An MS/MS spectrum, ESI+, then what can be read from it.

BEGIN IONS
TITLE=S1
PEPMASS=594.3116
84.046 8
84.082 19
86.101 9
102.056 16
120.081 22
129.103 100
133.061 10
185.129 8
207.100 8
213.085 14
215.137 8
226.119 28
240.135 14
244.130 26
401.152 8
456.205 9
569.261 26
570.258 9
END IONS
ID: Fragments with one fitting formula: 102.056 C4H8NO2+. Formula: undetermined. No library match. RT = 2.9 min

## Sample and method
Organism or sample type: Homo sapiens
MS platform: impact
Material: intestinal biopsy
Clinical group: inflammatory bowel disease
MassIVE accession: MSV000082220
